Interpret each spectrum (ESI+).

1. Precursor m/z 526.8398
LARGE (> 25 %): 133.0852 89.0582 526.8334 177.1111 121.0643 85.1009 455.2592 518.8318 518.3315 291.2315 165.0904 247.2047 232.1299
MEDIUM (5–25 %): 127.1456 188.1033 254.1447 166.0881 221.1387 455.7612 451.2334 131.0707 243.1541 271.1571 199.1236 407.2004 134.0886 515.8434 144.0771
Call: By mass alone: 131.0707 C6H11O3+, 85.1009 C6H13+. Observed at 373 s.

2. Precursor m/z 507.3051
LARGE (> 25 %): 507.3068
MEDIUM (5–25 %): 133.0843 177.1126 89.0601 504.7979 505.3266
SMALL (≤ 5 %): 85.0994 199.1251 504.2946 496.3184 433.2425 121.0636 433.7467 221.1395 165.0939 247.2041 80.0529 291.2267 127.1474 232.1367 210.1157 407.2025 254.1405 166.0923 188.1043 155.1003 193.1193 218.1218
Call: By mass alone: 127.1474 C9H19+, 89.0601 C4H9O2+. Often a marker: 89.0601 (polyethylene glycol unit); isomers are possible. Observed at 374 s.

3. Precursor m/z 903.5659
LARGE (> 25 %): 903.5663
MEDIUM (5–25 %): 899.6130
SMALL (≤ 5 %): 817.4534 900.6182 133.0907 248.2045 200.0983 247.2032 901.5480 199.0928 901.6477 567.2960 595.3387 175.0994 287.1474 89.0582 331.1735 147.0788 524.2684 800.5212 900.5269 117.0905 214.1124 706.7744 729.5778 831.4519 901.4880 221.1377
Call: Tentative composition C45H84NaO16+. This ion alone may not settle the call. Observed at 375 s.

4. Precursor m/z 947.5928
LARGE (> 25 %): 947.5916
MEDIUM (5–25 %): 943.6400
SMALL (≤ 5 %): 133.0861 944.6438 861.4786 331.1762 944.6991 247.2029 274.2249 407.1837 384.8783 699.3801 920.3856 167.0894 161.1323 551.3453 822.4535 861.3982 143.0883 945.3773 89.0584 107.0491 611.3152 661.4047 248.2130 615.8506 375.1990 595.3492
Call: By mass alone: 161.1323 C12H17+, 133.0861 C6H13O3+, 107.0491 C7H7O+. Often a marker: 133.0861 (polyethylene glycol unit); isomers are possible. Observed at 375 s.

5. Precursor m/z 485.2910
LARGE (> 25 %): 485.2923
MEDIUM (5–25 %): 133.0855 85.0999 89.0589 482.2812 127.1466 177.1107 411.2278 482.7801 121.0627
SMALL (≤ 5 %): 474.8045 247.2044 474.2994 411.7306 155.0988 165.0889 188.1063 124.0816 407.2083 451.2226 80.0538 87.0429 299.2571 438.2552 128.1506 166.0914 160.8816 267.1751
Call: By mass alone: 89.0589 C4H9O2+. Often a marker: 89.0589 (polyethylene glycol unit); isomers are possible. Observed at 375 s.

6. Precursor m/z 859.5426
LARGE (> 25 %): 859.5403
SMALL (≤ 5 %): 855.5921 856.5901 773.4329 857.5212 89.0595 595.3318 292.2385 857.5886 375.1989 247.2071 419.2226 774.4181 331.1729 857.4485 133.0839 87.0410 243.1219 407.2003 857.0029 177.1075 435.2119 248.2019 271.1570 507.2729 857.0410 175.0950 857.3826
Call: Tentative composition C43H80NaO15+. This ion alone may not settle the call. Observed at 375 s.

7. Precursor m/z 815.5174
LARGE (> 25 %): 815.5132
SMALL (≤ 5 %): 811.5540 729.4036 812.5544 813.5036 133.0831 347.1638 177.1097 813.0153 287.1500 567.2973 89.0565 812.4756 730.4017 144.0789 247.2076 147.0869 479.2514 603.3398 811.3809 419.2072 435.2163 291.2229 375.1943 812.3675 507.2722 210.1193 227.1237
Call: Tentative composition C41H76NaO14+. This ion alone may not settle the call. Observed at 376 s.

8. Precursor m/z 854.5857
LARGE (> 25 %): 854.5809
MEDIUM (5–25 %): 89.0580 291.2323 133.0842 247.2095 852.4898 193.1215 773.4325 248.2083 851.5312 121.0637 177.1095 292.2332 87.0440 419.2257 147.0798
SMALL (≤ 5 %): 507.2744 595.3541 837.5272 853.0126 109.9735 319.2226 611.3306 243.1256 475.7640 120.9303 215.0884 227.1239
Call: Tentative composition C43H84NO15+. Observed at 376 s.

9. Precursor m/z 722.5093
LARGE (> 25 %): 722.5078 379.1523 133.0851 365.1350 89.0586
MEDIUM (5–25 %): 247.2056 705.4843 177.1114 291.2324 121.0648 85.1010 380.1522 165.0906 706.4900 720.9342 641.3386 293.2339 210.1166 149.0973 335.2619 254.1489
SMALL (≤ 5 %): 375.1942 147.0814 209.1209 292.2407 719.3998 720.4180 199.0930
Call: Tentative composition C37H72NO12+. This scan alone may not settle the call. Observed at 377 s.

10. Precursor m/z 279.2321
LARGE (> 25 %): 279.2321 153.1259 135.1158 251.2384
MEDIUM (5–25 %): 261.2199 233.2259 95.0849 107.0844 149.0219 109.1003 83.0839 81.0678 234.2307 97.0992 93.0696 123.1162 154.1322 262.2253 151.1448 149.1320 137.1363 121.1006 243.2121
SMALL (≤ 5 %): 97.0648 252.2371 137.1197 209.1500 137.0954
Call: The ion is C18H31O2+. This scan alone may not settle the call. Observed at 378 s.

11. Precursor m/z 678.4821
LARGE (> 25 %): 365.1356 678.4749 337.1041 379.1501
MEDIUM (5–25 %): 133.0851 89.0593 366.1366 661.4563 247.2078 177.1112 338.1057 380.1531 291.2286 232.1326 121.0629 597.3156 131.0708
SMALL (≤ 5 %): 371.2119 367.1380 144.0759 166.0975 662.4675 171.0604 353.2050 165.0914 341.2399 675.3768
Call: Neutral losses: NH3 to 661.4563. By mass alone: 131.0708 C6H11O3+, 89.0593 C4H9O2+. Often a marker: 89.0593 (polyethylene glycol unit); isomers are possible. Observed at 378 s.

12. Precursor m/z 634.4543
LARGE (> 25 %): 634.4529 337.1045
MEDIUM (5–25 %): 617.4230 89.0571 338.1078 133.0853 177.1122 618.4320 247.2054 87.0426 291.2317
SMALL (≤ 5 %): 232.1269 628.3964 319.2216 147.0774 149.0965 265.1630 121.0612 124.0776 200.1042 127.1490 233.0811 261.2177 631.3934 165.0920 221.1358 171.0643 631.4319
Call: Tentative composition C33H64NO10+. This scan alone may not settle the call. Observed at 379 s.

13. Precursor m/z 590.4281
LARGE (> 25 %): 590.4257 [C31H60NO9+ (precursor)] 573.3962 [C31H57O9+] 133.0853 89.0600
MEDIUM (5–25 %): 291.2316 [C19H31O2+] 165.0906 [C10H13O2+] 177.1135 247.2014 121.0621 574.3962 [C30H56NO9+] 292.2350 588.3878 87.0424 451.2299 200.1023 209.1207 [C15H15N+•] 448.2570 335.2605 210.1137 575.4113 337.1060 305.2483 [C20H33O2+] 447.2584 [C22H39O9+]
SMALL (≤ 5 %): 509.2718 588.6865 471.2528 331.1741 [C16H27O7+] 147.0832
Call: Tentative composition C31H60NO9+. Estimated probability 0.79. Observed at 379 s.

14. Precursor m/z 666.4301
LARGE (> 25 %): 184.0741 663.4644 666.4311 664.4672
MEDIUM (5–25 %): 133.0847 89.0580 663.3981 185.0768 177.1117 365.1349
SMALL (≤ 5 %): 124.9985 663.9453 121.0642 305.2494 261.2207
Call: Tentative composition C33H65NO10P+. This scan alone may not settle the call. Observed at 379 s.

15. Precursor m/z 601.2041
LARGE (> 25 %): 601.2043 [C32H34NaO10+ (precursor)]
MEDIUM (5–25 %): 381.0942 233.0785 [C11H14NaO4+]
SMALL (≤ 5 %): 133.0865 [C6H13O3+] 89.0589 [C4H9O2+] 382.0963 221.1385 [C10H21O5+] 177.1118 [C8H17O4+] 365.1312 [C29H17+] 591.3814 599.3513 479.1609 598.3792 306.2513 121.0626 [C6H10NaO+] 234.0815 598.4656 163.0729 [C8H12NaO2+] 265.1625 85.0994 155.1005 584.4049 591.8729 589.4065 261.1097 [C13H18NaO4+] 305.2449 598.4244 199.1226
Call: Tentative composition C32H34NaO10+. This scan alone may not settle the call. Estimated probability 0.74. Observed at 381 s.

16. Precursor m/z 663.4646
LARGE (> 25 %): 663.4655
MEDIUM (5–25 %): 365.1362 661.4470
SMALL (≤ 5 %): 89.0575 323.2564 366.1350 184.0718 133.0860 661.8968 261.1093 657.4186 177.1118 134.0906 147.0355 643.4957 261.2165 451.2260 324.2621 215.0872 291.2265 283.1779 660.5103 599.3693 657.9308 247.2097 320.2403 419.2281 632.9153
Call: Tentative composition C33H68NaO11+. This ion alone may not settle the call. Observed at 382 s.

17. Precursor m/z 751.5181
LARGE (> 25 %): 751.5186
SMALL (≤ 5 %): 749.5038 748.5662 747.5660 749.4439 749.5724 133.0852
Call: Tentative composition C37H76NaO13+. This ion alone may not settle the call. Observed at 384 s.

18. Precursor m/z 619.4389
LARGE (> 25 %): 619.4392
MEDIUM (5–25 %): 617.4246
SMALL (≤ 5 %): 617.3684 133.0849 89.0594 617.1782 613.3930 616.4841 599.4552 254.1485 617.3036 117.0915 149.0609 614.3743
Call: Tentative composition C31H64NaO10+. This ion alone may not settle the call. Observed at 384 s.

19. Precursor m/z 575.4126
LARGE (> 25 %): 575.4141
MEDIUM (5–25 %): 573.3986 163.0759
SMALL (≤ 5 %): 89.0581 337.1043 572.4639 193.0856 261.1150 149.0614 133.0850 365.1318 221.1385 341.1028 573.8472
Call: The ion is C29H60NaO9+. This ion alone may not settle the call. Observed at 385 s.

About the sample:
Organism or sample type: Homo sapiens
Mass spectrometer: maXis
Study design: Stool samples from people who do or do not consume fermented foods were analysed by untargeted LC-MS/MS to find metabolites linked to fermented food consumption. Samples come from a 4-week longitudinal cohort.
Material: feces
Title: Danone fermentation study
